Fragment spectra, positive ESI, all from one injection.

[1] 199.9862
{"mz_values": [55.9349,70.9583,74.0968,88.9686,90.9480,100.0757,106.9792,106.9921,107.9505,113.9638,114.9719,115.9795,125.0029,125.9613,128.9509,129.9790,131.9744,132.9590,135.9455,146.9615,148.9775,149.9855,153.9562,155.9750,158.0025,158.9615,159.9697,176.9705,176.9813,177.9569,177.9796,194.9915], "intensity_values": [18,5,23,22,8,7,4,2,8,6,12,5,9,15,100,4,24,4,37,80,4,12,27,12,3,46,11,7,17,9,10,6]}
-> Likely inorganic or metal-containing ion. Retention 504 s.

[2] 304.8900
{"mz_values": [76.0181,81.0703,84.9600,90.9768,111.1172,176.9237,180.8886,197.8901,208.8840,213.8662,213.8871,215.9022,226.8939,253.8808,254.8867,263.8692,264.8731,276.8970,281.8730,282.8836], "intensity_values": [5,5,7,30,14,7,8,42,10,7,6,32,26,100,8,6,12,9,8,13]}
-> Likely inorganic or metal-containing ion. Retention 505 s.

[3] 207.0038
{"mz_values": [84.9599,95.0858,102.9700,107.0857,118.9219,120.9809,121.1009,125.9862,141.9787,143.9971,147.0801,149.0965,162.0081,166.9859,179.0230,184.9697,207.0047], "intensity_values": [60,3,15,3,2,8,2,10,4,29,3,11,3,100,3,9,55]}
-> Likely inorganic or metal-containing ion. Retention 506 s.

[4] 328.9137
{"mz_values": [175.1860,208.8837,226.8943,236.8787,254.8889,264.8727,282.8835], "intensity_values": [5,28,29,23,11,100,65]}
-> Likely inorganic or metal-containing ion. Retention 507 s.

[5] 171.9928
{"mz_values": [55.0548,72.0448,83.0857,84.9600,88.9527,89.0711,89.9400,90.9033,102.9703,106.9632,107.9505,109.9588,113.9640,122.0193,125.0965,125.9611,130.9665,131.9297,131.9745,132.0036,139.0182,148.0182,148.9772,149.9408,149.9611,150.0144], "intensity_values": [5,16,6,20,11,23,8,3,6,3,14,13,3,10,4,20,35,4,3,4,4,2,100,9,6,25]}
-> Likely inorganic or metal-containing ion. Retention 507 s.

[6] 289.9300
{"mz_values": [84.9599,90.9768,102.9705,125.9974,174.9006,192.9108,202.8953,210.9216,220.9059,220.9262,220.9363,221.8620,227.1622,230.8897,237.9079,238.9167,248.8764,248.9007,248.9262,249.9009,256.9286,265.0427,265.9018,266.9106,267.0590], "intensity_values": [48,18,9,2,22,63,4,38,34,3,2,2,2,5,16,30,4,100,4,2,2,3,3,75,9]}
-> Likely inorganic or metal-containing ion. Retention 509 s.

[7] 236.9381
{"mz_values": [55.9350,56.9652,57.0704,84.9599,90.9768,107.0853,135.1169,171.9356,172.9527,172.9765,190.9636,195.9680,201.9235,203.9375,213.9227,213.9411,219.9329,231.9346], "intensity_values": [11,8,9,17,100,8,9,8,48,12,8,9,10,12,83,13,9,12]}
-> Likely inorganic or metal-containing ion. This scan alone may not settle the call. Retention 509 s.

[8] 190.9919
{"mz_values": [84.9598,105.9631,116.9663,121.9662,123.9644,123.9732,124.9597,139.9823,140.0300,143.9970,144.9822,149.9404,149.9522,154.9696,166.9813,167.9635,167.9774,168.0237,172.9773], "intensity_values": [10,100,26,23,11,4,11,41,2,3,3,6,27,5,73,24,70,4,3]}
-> Likely inorganic or metal-containing ion. Retention 510 s.

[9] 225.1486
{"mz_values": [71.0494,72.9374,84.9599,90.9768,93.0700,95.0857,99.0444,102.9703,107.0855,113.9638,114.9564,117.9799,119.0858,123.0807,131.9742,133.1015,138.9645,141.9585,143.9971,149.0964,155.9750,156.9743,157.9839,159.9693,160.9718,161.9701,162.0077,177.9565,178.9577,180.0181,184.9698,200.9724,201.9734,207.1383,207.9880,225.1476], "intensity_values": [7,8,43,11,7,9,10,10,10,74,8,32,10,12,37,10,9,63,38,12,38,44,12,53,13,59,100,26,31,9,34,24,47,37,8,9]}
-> Composition C13H21O3+; not identified further. This scan alone may not settle the call. Some main peaks are unassigned, so the spectrum may be mixed. Retention 511 s.

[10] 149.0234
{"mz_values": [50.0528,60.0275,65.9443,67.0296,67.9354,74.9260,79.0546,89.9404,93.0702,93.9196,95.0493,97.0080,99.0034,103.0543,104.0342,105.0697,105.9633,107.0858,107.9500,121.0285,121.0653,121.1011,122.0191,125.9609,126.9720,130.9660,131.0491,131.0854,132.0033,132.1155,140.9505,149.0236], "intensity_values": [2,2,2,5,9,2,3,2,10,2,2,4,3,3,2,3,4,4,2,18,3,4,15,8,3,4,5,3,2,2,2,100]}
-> Best ion formula, uncertain: C8H5O3+. Retention 511 s.

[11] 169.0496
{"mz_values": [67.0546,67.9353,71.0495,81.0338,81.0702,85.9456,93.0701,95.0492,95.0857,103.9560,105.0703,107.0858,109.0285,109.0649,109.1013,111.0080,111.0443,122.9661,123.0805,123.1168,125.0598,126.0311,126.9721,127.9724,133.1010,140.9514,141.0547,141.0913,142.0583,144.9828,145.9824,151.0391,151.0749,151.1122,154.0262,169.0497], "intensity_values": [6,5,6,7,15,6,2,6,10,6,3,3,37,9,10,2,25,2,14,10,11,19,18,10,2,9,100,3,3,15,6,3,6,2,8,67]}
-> C8H9O4+; most likely C8H8O4 as [M+H]+. No structure assigned. Retention 512 s.
Candidates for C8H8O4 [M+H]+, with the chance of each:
(4-methoxy-6-oxocyclohexa-1,3-dien-1-yl) formate, COC1=CC=C(OC=O)C(=O)C1: 0.05
2,6-Dimethoxyquinone, COC1=CC(=O)C=C(OC)C1=O: 0.03
(4-hydroxy-3-methoxyphenyl) formate, COc1cc(OC=O)ccc1O: 0.03
none of these: 0.89
Fragment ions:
67.0546: C5H7+
71.0495: C4H7O+
81.0338: C5H5O+
81.0702: C6H9+
95.0492: C6H7O+
109.0285: C6H5O2+
111.0443: C6H7O2+
125.0598: C7H9O2+
126.0311: C6H6O3+•
141.0547: C7H9O3+
169.0497: C8H9O4+ (precursor)

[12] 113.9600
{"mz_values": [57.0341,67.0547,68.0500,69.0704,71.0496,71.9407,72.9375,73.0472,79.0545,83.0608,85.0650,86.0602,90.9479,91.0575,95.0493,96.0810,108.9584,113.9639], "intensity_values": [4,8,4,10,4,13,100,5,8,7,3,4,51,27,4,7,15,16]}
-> Likely inorganic or metal-containing ion. This scan alone may not settle the call. Retention 512 s.

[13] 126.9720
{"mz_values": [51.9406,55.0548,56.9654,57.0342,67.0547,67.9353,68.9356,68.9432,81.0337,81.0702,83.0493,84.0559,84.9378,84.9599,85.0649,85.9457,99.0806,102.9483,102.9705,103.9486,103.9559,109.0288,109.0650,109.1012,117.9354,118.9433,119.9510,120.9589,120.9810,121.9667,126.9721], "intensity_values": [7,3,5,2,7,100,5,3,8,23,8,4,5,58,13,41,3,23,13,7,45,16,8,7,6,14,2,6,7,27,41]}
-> Probably not a sample metabolite as such: chromium adduct ion, CrC2H5NO2+. Retention 512 s.

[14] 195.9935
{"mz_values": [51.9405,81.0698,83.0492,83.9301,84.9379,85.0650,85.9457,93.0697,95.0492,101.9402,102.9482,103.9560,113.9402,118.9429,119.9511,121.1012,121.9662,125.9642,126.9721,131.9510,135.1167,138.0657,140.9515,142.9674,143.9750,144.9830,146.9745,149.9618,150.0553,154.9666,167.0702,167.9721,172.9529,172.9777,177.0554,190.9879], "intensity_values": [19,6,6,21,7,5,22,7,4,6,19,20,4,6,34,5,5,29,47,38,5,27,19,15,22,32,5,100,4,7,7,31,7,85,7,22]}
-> Likely inorganic or metal-containing ion. Retention 513 s.

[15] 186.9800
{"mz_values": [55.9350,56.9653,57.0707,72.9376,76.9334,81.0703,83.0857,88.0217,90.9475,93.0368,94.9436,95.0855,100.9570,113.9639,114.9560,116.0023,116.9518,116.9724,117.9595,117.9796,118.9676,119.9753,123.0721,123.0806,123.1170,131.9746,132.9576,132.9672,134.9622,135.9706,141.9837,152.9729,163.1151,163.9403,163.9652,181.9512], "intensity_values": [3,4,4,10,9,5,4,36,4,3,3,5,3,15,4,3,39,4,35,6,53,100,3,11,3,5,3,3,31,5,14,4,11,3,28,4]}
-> Likely inorganic or metal-containing ion. Retention 514 s.

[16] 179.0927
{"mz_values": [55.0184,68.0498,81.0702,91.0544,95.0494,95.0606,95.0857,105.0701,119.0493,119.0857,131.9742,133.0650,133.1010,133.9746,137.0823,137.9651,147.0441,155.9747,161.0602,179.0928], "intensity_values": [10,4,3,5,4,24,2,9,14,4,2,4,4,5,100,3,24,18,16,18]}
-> C8H11N4O+; most likely C8H10N4O as [M+H]+. No structure assigned. This scan alone may not settle the call. Retention 514 s.
Fragment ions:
55.0184: C3H3O+
95.0606: C5H7N2+
137.0823: C6H9N4+
179.0928: C8H11N4O+ (precursor)

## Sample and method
Sample origin: Homo sapiens
Acquired on: Q Exactive
Study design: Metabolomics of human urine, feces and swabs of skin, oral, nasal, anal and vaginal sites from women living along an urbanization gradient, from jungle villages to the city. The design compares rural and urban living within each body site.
Method: C18 positive ESI, Q Exactive
Extract: ethanol-water (9:1)
Material: arm skin
Clinical group: healthy
Title: Amerindians UrbanizationGradient
MassIVE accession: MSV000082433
